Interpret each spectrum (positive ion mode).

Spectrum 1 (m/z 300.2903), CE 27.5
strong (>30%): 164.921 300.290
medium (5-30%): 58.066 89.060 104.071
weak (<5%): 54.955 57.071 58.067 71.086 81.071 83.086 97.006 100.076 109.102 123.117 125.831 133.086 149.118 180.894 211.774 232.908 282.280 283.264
Ion formula probably C18H38NO2+. RT 118 s.

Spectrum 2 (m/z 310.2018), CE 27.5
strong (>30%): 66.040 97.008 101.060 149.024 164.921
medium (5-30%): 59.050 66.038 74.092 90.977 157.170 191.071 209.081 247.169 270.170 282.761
Ion formula probably C17H28NO4+. Much of the strong signal is not assigned to this ion. RT 116 s.

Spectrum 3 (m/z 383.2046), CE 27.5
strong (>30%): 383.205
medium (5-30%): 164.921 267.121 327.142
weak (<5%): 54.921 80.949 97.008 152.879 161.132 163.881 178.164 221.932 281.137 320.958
Tentatively Tributyl citrate, CCCCOC(=O)CC(O)(CC(=O)OCCCC)C(=O)OCCCC (C18H32O7, [M+Na]+). Likely class: Carboxylic acids and derivatives. This scan alone may not settle the call. (p = 0.63). RT 115 s.
Candidates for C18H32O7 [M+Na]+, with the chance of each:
- Tributyl citrate, CCCCOC(=O)CC(O)(CC(=O)OCCCC)C(=O)OCCCC: 63%
- tris(2-methylpropyl) 2-hydroxypropane-1,2,3-tricarboxylate, CC(C)COC(=O)CC(O)(CC(=O)OCC(C)C)C(=O)OCC(C)C: 13%
- dibutyl 2-(1-butylperoxyethenyl)-2-hydroxybutanedioate, C=C(OOCCCC)C(O)(CC(=O)OCCCC)C(=O)OCCCC: 4%
- other: 20%
Peak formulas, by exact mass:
- 161.132 = C12H17+
- 267.121 = C12H20NaO5+ (loss of C6H12O2)
- 281.137 = C13H22NaO5+ (loss of C5H10O2)
- 327.142 = C14H24NaO7+ (loss of C4H8)
- 383.205 = C18H32NaO7+ precursor

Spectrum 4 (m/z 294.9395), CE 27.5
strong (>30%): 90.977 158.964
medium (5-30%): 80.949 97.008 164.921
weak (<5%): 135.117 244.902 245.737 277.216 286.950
Reads as inorganic or metal-containing ion. (p = 0.80) The spectrum may be mixed. RT 119 s.

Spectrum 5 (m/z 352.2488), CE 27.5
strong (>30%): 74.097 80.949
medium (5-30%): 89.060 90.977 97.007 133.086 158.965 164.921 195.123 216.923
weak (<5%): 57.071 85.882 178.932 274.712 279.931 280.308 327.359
Ion formula probably C20H34NO4+. (p = 0.79) The spectrum may be mixed. RT 116 s.
Peak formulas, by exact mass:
- 57.071 = C4H9+
- 74.097 = C4H12N+

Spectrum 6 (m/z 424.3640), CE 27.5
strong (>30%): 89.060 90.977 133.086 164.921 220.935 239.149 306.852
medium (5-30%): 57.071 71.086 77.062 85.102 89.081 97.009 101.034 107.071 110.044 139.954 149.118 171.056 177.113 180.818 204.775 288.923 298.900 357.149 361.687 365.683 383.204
[M+NH4]+ of C22H46O6; a weak lead is Laureth-5, CCCCCCCCCCCCOCCOCCOCCOCCOCCO or something close to it. (p = 0.58). RT 113 s.
Candidates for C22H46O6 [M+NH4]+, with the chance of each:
- Laureth-5, CCCCCCCCCCCCOCCOCCOCCOCCOCCO: 58%
- CCCCCCCCCCC(C)OCCOCCOCCOCCOCCO: 11%
- other: 31%
Peak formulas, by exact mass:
- 57.071 = C4H9+
- 71.086 = C5H11+
- 85.102 = C6H13+
- 107.071 = C4H11O3+
- 149.118 = C7H17O3+
- 239.149 = C10H23O6+ (loss of C12H27N)

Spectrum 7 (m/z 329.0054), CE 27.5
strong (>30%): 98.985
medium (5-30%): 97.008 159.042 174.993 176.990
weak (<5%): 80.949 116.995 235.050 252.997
Ion formula C9H19Cl3O4P+; adduct and structure open. The selected precursor is its M+2 isotope peak. RT 118 s.

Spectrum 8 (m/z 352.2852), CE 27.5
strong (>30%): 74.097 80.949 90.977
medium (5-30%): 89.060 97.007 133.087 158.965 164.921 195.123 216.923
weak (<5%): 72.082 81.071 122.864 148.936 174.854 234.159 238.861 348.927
Ion formula probably C21H38NO3+. The call may need more than this one scan. Much of the strong signal is not assigned to this ion. The spectrum may be mixed. RT 114 s.

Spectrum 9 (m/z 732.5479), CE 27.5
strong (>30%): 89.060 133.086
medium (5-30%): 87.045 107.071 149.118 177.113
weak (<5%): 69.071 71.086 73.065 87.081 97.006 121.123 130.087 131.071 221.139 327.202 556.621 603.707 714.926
[M+NH4]+ of C36H74O13; a weak lead is CCCCCCCCCCCCOCCOCCOCCOCCOCCOCCOCCOCCOCCOCCOCCOCCO or something close to it. Likely class: Organooxygen compounds. (p = 0.50). RT 120 s.
Candidates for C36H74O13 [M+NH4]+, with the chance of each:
- CCCCCCCCCCCCOCCOCCOCCOCCOCCOCCOCCOCCOCCOCCOCCOCCO: 50%
- other: 50%
Peak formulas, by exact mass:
- 87.045 = C4H7O2+
- 89.060 = C4H9O2+
- 107.071 = C4H11O3+
- 131.071 = C6H11O3+
- 133.086 = C6H13O3+
- 149.118 = C7H17O3+
- 177.113 = C8H17O4+

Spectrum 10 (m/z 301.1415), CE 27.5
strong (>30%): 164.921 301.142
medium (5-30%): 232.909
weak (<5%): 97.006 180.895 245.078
Ion formula C16H22NaO4+; adduct and structure open. This ion alone may not settle the call. RT 119 s.

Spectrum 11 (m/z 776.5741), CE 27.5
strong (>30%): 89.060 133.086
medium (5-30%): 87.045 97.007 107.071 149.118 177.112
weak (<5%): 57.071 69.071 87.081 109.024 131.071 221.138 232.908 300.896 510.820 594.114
Ion formula probably C38H82NO14+. Likely class: Organooxygen compounds. (p = 0.50). RT 117 s.
Candidates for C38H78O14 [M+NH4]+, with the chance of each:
- CCCCCCCCCCCCOCCOCCOCCOCCOCCOCCOCCOCCOCCOCCOCCOCCOCCO: 42%
- other: 58%
Peak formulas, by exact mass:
- 87.045 = C4H7O2+
- 89.060 = C4H9O2+
- 107.071 = C4H11O3+
- 131.071 = C6H11O3+
- 133.086 = C6H13O3+
- 149.118 = C7H17O3+
- 177.112 = C8H17O4+

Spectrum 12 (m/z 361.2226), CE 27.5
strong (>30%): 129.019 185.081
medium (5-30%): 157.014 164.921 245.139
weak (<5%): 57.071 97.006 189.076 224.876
[M+H]+ of C18H32O7, probably Tributyl citrate, CCCCOC(=O)CC(O)(CC(=O)OCCCC)C(=O)OCCCC. Likely class: Carboxylic acids and derivatives. (p = 0.83). RT 115 s.
Candidates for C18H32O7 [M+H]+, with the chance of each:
- Tributyl citrate, CCCCOC(=O)CC(O)(CC(=O)OCCCC)C(=O)OCCCC: 83%
- tris(2-methylpropyl) 2-hydroxypropane-1,2,3-tricarboxylate, CC(C)COC(=O)CC(O)(CC(=O)OCC(C)C)C(=O)OCC(C)C: 5%
- other: 12%
Peak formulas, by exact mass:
- 129.019 = C5H5O4+
- 157.014 = C6H5O5+
- 185.081 = C9H13O4+ (loss of C9H20O3)
- 245.139 = C12H21O5+ (piece *C(O)(CC(=O)OCCCC)C(=O)OCCCC)

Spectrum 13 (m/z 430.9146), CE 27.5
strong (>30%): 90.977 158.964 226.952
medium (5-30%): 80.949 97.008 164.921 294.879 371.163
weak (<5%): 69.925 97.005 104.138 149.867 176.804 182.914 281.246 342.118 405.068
Probably not a sample metabolite as such: salt cluster ion, C6H6O12Na7+. (p = 0.84). RT 119 s.

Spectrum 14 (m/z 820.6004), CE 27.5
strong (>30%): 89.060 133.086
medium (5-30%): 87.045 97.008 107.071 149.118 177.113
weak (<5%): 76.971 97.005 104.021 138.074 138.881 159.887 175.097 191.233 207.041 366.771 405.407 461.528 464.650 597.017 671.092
Ion formula probably C40H86NO15+. (p = 0.67). RT 118 s.
Candidates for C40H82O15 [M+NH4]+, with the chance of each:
- CCCCCCCCCCCCOCCOCCOCCOCCOCCOCCOCCOCCOCCOCCOCCOCCOCCOCCO: 50%
- other: 50%
Peak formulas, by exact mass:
- 87.045 = C4H7O2+
- 89.060 = C4H9O2+
- 107.071 = C4H11O3+
- 133.086 = C6H13O3+
- 149.118 = C7H17O3+
- 175.097 = C8H15O4+
- 177.113 = C8H17O4+

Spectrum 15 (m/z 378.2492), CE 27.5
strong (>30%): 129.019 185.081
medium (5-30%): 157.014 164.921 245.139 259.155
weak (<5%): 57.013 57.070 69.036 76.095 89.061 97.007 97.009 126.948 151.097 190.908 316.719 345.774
[M+NH4]+ of C18H32O7, probably Tributyl citrate, CCCCOC(=O)CC(O)(CC(=O)OCCCC)C(=O)OCCCC. Likely class: Carboxylic acids and derivatives. (p = 0.72). RT 115 s.
Candidates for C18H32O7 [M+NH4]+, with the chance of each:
- Tributyl citrate, CCCCOC(=O)CC(O)(CC(=O)OCCCC)C(=O)OCCCC: 72%
- tris(2-methylpropyl) 2-hydroxypropane-1,2,3-tricarboxylate, CC(C)COC(=O)CC(O)(CC(=O)OCC(C)C)C(=O)OCC(C)C: 5%
- dibutyl 2-(1-butylperoxyethenyl)-2-hydroxybutanedioate, C=C(OOCCCC)C(O)(CC(=O)OCCCC)C(=O)OCCCC: 3%
- other: 20%
Peak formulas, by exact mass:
- 129.019 = C5H5O4+
- 157.014 = C6H5O5+
- 185.081 = C9H13O4+ (loss of C9H23NO3)
- 245.139 = C12H21O5+ (piece *C(O)(CC(=O)OCCCC)C(=O)OCCCC)
- 259.155 = C13H23O5+ (loss of C5H13NO2)

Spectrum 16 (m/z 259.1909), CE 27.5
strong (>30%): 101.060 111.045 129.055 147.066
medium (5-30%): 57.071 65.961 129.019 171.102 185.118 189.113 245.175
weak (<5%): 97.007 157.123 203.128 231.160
Likely formula C14H26O4 ([M+H]+, ion C14H27O4+). Likely class: Fatty Acyls. (p = 1.00). RT 114 s.
Candidates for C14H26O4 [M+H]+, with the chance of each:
- Diisobutyl adipate, CC(C)COC(=O)CCCCC(=O)OCC(C)C: 30%
- dibutyladipate, CCCCOC(=O)CCCCC(=O)OCCCC: 21%
- other: 49%
Peak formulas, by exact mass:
- 57.071 = C4H9+
- 101.060 = C5H9O2+ (loss of C9H18O2)
- 111.045 = C6H7O2+ (loss of C8H20O2)
- 129.055 = C6H9O3+ (loss of C8H18O)
- 147.066 = C6H11O4+ (loss of C8H16)
- 171.102 = C9H15O3+ (loss of C5H12O)
- 185.118 = C10H17O3+ (loss of C4H10O)
- 189.113 = C9H17O4+ (loss of C5H10)
- 245.175 = C13H25O4+ (loss of CH2)

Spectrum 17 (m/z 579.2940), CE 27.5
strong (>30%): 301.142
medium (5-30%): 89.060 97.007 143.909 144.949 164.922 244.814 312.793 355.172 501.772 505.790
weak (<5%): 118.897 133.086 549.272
Ion formula probably C32H44NaO8+. (p = 0.73). RT 115 s.
Peak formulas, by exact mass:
- 301.142 = C16H22NaO4+

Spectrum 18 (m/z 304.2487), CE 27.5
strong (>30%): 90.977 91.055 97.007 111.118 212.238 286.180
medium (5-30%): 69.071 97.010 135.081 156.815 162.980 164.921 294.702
Ion formula C16H34NO4+; adduct and structure open. This scan alone may not settle the call. RT 115 s.

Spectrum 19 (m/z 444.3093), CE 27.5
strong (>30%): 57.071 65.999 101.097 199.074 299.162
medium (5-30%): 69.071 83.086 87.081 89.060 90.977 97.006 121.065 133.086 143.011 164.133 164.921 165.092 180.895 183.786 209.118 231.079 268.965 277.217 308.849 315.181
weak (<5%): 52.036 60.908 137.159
Ion formula probably C20H47NO7P+. This scan alone may not settle the call. (p = 0.86). RT 117 s.
Peak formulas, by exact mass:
- 57.071 = C4H9+
- 69.071 = C5H9+
- 83.086 = C6H11+
- 87.081 = C5H11O+
- 89.060 = C4H9O2+
- 97.006 = CH6O3P+
- 101.097 = C6H13O+
- 121.065 = C8H9O+
- 133.086 = C6H13O3+
- 143.011 = C2H8O5P+
- 165.092 = C10H13O2+
- 199.074 = C6H16O5P+
- 209.118 = C12H17O3+
- 231.079 = C10H16O4P+
- 277.217 = C18H29O2+ (loss of C2H18NO5P)
- 299.162 = C12H28O6P+ (loss of C8H19NO)

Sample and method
Sample origin: Homo sapiens
Mass spectrometer: Thermo Q Exactive Orbitrap
Preparation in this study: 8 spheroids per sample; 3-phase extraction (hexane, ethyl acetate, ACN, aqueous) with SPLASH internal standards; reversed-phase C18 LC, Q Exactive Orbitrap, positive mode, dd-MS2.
Sample metadata: method: ACN phase; reversed phase C18; positive mode; material: Adipocyte spheroids; strain: TERT-hWA; time: day 19; treatment: adipogenic differentiation cocktail; extract: ACN phase
Project: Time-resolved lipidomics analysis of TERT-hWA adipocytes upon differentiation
